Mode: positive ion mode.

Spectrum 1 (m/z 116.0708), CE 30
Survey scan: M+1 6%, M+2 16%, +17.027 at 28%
strong (>30%): 70.066 [C4H8N+ (loss of CH2O2)] 116.071 [precursor]
medium (5-30%): 71.069 72.081 [C4H10N+ (loss of CO2)] 98.060 [C5H8NO+ (loss of H2O)] 100.112 114.092
weak (<5%): 55.019 [C3H3O+ (loss of C2H7NO)] 55.055 58.066 [C3H8N+ (loss of C2H2O2)] 58.996 68.050 69.071 72.045 [C3H6NO+ (loss of C2H4O)] 74.024 74.061 86.061 100.022 100.076 114.037 114.055
The ion is C5H10NO2+. Class: Carboxylic acids and derivatives. This scan alone may not settle the call. Confidence 0.98. Elutes at 244 s.

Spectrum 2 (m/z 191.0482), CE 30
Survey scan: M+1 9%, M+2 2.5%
strong (>30%): 146.027 [C5H8NO2S+ (loss of CH3NO)]
medium (5-30%): 60.045 [C2H6NO+ (loss of C4H5NO2S)] 85.065 [C5H9O+ (loss of CH2N2O2S)] 100.022 [C4H6NS+ (loss of C2H5NO3)] 102.092 128.098 144.102 147.030 148.097 191.048 [precursor]
weak (<5%): 62.052 84.081 [C5H10N+ (loss of CHNO3S)] 86.097 105.001 116.071 130.086 145.043 146.096
C6H11N2O3S+; most likely C6H10N2O3S as [M+H]+. No structure assigned. Class: Carboxylic acids and derivatives. Confidence 0.85. Elutes at 247 s.

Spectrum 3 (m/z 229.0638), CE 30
strong (>30%): 70.066 [C4H8N+ (loss of C5H5NO3S)] 183.091 184.042 [C8H10NO2S+ (loss of CH3NO)] 212.037 [C9H10NO3S+ (loss of NH3)] 229.064 [precursor]
medium (5-30%): 72.081 [C4H10N+ (loss of C5H3NO3S)] 84.045 [C4H6NO+ (loss of C5H7NO2S)] 86.061 [C4H8NO+ (loss of C5H5NO2S)] 98.060 [C5H8NO+ (loss of C4H5NO2S)] 104.074 116.071 [C5H10NO2+ (loss of C4H3NOS)] 125.071 [C6H9N2O+ (loss of C3H4O2S)] 126.055 [C6H8NO2+ (loss of C3H5NOS)] 130.086 [C6H12NO2+ (loss of C3HNOS)] 181.097 [C9H13N2O2+ (loss of OS)] 182.081 [C9H12NO3+ (loss of HNS)] 184.095 184.107 186.058 [C8H12NO2S+ (loss of HNCO)] 188.070 193.097 194.081 209.092 211.107 212.091 212.134 213.041 227.139
Best ion formula, uncertain: C9H13N2O3S+. The call may need more than this one scan. Confidence 0.84. The spectrum may be mixed. Elutes at 250 s.

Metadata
Source: Mus musculus gut microbiota
MS platform: Thermo Q Exactive Orbitrap
Study design: Fecal microbiota from mice were cultured anaerobically with 13C-labelled inulin or 13C-cellulose to trace fiber-derived metabolites. The design pairs each mouse sample across the two fibers, and the culture medium was analysed by stable isotope-resolved metabolomics.
Dose: 4 g/L
Method: HILIC positive mode
Treatment: 13C-cellulose
Material: culture medium of fecal microbiota
Time: 24 h
Title: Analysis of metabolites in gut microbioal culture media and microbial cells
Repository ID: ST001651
